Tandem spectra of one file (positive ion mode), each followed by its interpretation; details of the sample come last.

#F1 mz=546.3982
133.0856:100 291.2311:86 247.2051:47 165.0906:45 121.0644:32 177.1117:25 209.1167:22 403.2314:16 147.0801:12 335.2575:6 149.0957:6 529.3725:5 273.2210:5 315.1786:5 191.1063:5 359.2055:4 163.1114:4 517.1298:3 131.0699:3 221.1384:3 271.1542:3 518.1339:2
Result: Tentatively CCCCCCCCCc1ccc(OCCOCCOCCOCCOCCOCCOCCO)cc1 or a related isomer (C29H52O8, [M+NH4]+). tR 409 s.
Assigned peaks: 121.0644 C8H9O+; 147.0801 C10H11O+; 149.0957 C10H13O+; 165.0906 C10H13O2+; 191.1063 C12H15O2+; 209.1167 C12H17O3+; 247.2051 C17H27O+; 273.2210 C19H29O+; 291.2311 C19H31O2+; 315.1786 C16H27O6+; 359.2055 C18H31O7+; 403.2314 C20H35O8+; 529.3725 C29H53O8+
Candidates for C29H52O8 [M+NH4]+, with the chance of each: 0.21 CCCCCCCCCc1ccc(OCCOCCOCCOCCOCCOCCOCCO)cc1; 0.17 CCCCCCC(C)(C)c1ccc(OCCOCCOCCOCCOCCOCCOCCO)cc1; 0.62 none of these

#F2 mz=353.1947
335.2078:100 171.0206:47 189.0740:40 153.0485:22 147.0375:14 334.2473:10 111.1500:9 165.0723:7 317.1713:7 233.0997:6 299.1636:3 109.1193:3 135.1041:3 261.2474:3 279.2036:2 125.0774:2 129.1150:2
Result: Ion formula C19H29O6+; adduct and structure open. A better scan would help confirm this. Some main peaks are unassigned, so the spectrum may be mixed. tR 410 s.

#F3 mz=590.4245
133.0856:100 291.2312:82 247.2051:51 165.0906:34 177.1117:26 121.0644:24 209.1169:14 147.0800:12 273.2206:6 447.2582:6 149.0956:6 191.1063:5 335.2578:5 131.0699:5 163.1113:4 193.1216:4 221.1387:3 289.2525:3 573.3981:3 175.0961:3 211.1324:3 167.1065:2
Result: Tentatively CCCCCCCCCc1ccc(OCCOCCOCCOCCOCCOCCOCCOCCO)cc1 or a related isomer (C31H56O9, [M+NH4]+). tR 411 s.
Assigned peaks: 121.0644 C8H9O+; 131.0699 C6H11O3+; 147.0800 C10H11O+; 149.0956 C10H13O+; 163.1113 C11H15O+; 165.0906 C10H13O2+; 191.1063 C12H15O2+; 209.1169 C12H17O3+; 247.2051 C17H27O+; 273.2206 C19H29O+; 291.2312 C19H31O2+; 447.2582 C22H39O9+
Candidates for C31H56O9 [M+NH4]+, with the chance of each: 0.32 CCCCCCCCCc1ccc(OCCOCCOCCOCCOCCOCCOCCOCCO)cc1; 0.06 CCCCCCC(C)(C)c1ccc(OCCOCCOCCOCCOCCOCCOCCOCCO)cc1; 0.04 CCC(C)CCC(CC)c1ccc(OCCOCCOCCOCCOCCOCCOCCOCCO)cc1; 0.04 CCCCC(CCCC)c1ccc(OCCOCCOCCOCCOCCOCCOCCOCCO)cc1; 0.03 CCCCCC(C)(CC)c1ccc(OCCOCCOCCOCCOCCOCCOCCOCCO)cc1; 0.51 none of these

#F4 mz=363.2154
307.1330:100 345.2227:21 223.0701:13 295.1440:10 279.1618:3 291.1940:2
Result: Ion formula C21H31O5+; adduct and structure open. A better scan would help confirm this. Some main peaks are unassigned, so the spectrum may be mixed. tR 412 s.

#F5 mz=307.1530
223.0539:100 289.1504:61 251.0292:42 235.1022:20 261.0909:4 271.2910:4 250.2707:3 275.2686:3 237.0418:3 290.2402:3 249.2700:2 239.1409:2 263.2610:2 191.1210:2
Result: Ion formula C17H23O5+; adduct and structure open. A better scan would help confirm this. Some main peaks are unassigned, so the spectrum may be mixed. tR 413 s.

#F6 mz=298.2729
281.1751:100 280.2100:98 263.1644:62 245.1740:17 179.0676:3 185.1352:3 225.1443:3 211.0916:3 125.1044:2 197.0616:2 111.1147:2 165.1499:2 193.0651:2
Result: Tentative composition C18H36NO2+. Some main peaks are unassigned, so the spectrum may be mixed. tR 417 s.

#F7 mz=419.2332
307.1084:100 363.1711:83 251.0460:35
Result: Tentatively CC(C)(C)c1ccc(OP(=O)(O)Oc2ccccc2C(C)(C)C)c(C(C)(C)C)c1 or a related isomer (C24H35O4P, [M+H]+). Likely class: Organic phosphoric acids and derivatives. tR 417 s.
Assigned peaks: 251.0460 C12H12O4P+; 307.1084 C16H20O4P+; 363.1711 C20H28O4P+
Candidates for C24H35O4P [M+H]+, with the chance of each: 0.22 CC(C)(C)c1ccc(OP(=O)(O)Oc2ccccc2C(C)(C)C)c(C(C)(C)C)c1; 0.05 CC(C)(C)c1ccc(OP(=O)(O)Oc2ccc(C(C)(C)C)cc2C(C)(C)C)cc1 (in silico); 0.73 none of these

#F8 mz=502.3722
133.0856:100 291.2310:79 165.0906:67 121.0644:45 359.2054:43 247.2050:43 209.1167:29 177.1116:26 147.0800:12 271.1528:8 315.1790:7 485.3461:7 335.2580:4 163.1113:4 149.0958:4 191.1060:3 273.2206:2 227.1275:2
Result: Tentatively CCCCCCCCCc1ccc(OCCOCCOCCOCCOCCOCCO)cc1 or a related isomer (C27H48O7, [M+NH4]+). Likely class: Benzene and substituted derivatives. tR 417 s.
Assigned peaks: 121.0644 C8H9O+; 147.0800 C10H11O+; 165.0906 C10H13O2+; 209.1167 C12H17O3+; 247.2050 C17H27O+; 271.1528 C14H23O5+; 315.1790 C16H27O6+; 359.2054 C18H31O7+; 485.3461 C27H49O7+
Candidates for C27H48O7 [M+NH4]+, with the chance of each: 0.37 CCCCCCCCCc1ccc(OCCOCCOCCOCCOCCOCCO)cc1; 0.29 CCCCCCC(C)(C)c1ccc(OCCOCCOCCOCCOCCOCCO)cc1; 0.04 CCC(C)CCC(CC)c1ccc(OCCOCCOCCOCCOCCOCCO)cc1; 0.30 none of these

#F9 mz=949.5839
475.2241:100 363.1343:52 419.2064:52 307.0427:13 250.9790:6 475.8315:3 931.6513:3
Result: Tentative composition C56H87O8P2+. A better scan would help confirm this. tR 419 s.
Assigned peaks: 363.1343 C19H24O5P+
Candidates for C28H43O4P [2M+H]+, with the chance of each: 0.29 bis(2,4-ditert-butylphenyl) hydrogen phosphate, CC(C)(C)c1ccc(OP(=O)(O)Oc2ccc(C(C)(C)C)cc2C(C)(C)C)c(C(C)(C)C)c1; 0.03 bis(2,6-ditert-butylphenyl) hydrogen phosphate, CC(C)(C)c1cccc(C(C)(C)C)c1OP(=O)(O)Oc1c(C(C)(C)C)cccc1C(C)(C)C; 0.68 none of these

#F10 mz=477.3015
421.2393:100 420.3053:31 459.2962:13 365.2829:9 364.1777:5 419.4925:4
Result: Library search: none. Formula candidates: C28H45O4S+, score 0.50. Neutral losses: C4H8 to 421.2393. tR 419 s.

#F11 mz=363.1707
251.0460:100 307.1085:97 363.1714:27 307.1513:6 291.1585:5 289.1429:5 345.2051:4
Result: Tentative composition C20H28O4P+. Likely class: Organic phosphoric acids and derivatives. tR 420 s.
Assigned peaks: 251.0460 C12H12O4P+; 307.1085 C16H20O4P+; 363.1714 precursor
Candidates for C20H27O4P [M+H]+, with the chance of each: 0.17 bis(4-tert-butylphenyl) hydrogen phosphate, CC(C)(C)c1ccc(OP(=O)(O)Oc2ccc(C(C)(C)C)cc2)cc1; 0.06 dibutyl (4-phenylphenyl) phosphate, CCCCOP(=O)(OCCCC)Oc1ccc(-c2ccccc2)cc1; 0.03 bis(2-tert-butylphenyl) hydrogen phosphate, CC(C)(C)c1ccccc1OP(=O)(O)Oc1ccccc1C(C)(C)C; 0.74 none of these

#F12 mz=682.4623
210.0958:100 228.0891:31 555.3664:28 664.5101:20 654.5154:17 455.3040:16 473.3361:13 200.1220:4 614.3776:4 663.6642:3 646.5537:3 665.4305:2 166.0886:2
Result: Tentatively Enniatin A, CCC(C)C1C(=O)OC(C(C)C)C(=O)N(C)C(C(C)CC)C(=O)OC(C(C)C)C(=O)N(C)C(C(C)CC)C(=O)OC(C(C)C)C(=O)N1C or a related isomer (C36H63N3O9, [M+H]+). Likely class: Peptidomimetics. A better scan would help confirm this. tR 423 s.
Assigned peaks: 210.0958 C7H16NO6+; 228.0891 C13H12N2O2+•; 473.3361 C28H45N2O4+; 555.3664 C34H51O6+
Candidates for C36H63N3O9 [M+H]+, with the chance of each: 0.70 Enniatin A, CCC(C)C1C(=O)OC(C(C)C)C(=O)N(C)C(C(C)CC)C(=O)OC(C(C)C)C(=O)N(C)C(C(C)CC)C(=O)OC(C(C)C)C(=O)N1C; 0.30 none of these

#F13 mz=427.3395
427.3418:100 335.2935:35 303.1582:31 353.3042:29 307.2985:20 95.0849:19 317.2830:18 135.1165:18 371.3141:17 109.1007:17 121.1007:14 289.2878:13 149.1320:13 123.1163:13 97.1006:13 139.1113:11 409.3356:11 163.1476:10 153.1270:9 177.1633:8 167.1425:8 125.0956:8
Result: Likely the lipid MG 22:1;O2 (C25H48O6, [M+H-H2O]+). tR 423 s.
Assigned peaks: 95.0849 C7H11+; 97.1006 C7H13+; 109.1007 C8H13+; 121.1007 C9H13+; 123.1163 C9H15+; 125.0956 C8H13O+; 135.1165 C10H15+; 139.1113 C9H15O+; 149.1320 C11H17+; 153.1270 C10H17O+; 163.1476 C12H19+; 167.1425 C11H19O+; 177.1633 C13H21+; 289.2878 C21H37+; 307.2985 C21H39O+; 317.2830 C22H37O+; 335.2935 C22H39O2+; 353.3042 C22H41O3+; 371.3141 C22H43O4+; 427.3418 precursor

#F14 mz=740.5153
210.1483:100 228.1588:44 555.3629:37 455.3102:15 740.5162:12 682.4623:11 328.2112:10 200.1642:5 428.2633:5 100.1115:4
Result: Tentative composition C38H70N5O9+. This ion alone may not settle the call. tR 426 s.
Assigned peaks: 200.1642 C11H22NO2+; 210.1483 C12H20NO2+; 228.1588 C12H22NO3+; 428.2633 C22H38NO7+; 455.3102 C24H43N2O6+; 555.3629 C29H51N2O8+; 682.4623 C36H64N3O9+; 740.5162 precursor

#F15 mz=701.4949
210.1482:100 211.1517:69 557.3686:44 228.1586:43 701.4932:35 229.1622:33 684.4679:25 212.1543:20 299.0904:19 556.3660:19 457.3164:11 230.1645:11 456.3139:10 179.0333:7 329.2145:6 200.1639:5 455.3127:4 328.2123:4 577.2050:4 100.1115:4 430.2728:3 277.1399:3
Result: Likely Enniatin A, CCC(C)C1C(=O)OC(C(C)C)C(=O)N(C)C(C(C)CC)C(=O)OC(C(C)C)C(=O)N(C)C(C(C)CC)C(=O)OC(C(C)C)C(=O)N1C or a close isomer (C36H63N3O9, [M+NH4]+). Likely class: Peptidomimetics. The selected precursor is its M+2 isotope peak. tR 426 s.

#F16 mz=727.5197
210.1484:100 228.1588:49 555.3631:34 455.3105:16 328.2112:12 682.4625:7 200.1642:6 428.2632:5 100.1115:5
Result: Tentative composition C38H71N4O9+. tR 427 s.
Assigned peaks: 100.1115 C6H14N+; 200.1642 C11H22NO2+; 210.1484 C12H20NO2+; 228.1588 C12H22NO3+; 328.2112 C17H30NO5+; 428.2632 C22H38NO7+; 455.3105 C24H43N2O6+; 555.3631 C29H51N2O8+; 682.4625 C36H64N3O9+

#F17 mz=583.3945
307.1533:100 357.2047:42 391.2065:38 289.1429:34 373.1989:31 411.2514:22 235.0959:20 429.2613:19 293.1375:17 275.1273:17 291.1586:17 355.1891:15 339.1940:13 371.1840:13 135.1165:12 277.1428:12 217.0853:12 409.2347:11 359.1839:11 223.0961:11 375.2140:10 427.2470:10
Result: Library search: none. Formula: undetermined. Fragments with one fitting formula: 135.1165 C10H15+. tR 428 s.

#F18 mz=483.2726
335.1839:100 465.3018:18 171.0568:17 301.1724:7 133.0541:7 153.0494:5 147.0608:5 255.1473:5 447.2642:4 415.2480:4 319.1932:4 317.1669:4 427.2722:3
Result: Tentative composition C29H39O6+. This ion alone may not settle the call. tR 431 s.
Assigned peaks: 335.1839 C19H27O5+

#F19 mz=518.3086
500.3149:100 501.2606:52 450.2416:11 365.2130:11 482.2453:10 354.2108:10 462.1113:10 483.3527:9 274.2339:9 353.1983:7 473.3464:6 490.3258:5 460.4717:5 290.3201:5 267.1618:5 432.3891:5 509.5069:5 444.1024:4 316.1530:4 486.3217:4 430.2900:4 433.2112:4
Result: Tentative composition C29H44NO7+. This ion alone may not settle the call. Some main peaks are unassigned, so the spectrum may be mixed. tR 431 s.

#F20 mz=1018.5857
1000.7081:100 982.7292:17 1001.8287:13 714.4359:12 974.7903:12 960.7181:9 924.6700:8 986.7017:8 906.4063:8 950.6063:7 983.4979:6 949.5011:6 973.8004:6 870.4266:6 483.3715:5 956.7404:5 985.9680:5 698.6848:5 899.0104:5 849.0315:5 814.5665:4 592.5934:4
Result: Tentative composition C58H84NO14+. This ion alone may not settle the call. tR 434 s.

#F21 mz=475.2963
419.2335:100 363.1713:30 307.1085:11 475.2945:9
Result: [M+H]+ of C28H43O4P; best candidate, uncertain: bis(2,4-ditert-butylphenyl) hydrogen phosphate, CC(C)(C)c1ccc(OP(=O)(O)Oc2ccc(C(C)(C)C)cc2C(C)(C)C)c(C(C)(C)C)c1. A better scan would help confirm this. tR 435 s.
Assigned peaks: 307.1085 C16H20O4P+; 363.1713 C20H28O4P+; 419.2335 C24H36O4P+; 475.2945 precursor
Candidates for C28H43O4P [M+H]+, with the chance of each: 0.63 bis(2,4-ditert-butylphenyl) hydrogen phosphate, CC(C)(C)c1ccc(OP(=O)(O)Oc2ccc(C(C)(C)C)cc2C(C)(C)C)c(C(C)(C)C)c1; 0.37 none of these

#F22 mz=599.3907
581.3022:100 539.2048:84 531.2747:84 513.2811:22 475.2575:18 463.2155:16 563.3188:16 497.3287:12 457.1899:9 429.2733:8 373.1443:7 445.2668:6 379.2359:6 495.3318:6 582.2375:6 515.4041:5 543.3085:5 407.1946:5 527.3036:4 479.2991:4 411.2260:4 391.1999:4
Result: Tentative composition C36H55O7+. A better scan would help confirm this. Some main peaks are unassigned, so the spectrum may be mixed. tR 436 s.

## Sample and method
Source given for the study: soil microbial community
Mass spectrometer: LTQ Orbitrap Velos Pro
Preparation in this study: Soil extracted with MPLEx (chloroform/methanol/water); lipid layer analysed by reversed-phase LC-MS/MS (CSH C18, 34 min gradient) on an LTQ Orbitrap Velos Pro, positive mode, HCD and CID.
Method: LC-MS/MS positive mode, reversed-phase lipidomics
Time: 30 min after wet-up
Material: arid grassland soil
Treatment: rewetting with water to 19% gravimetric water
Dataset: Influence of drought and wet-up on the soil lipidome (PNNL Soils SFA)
Keywords: soil lipidomics, drought, wet-up
Accession: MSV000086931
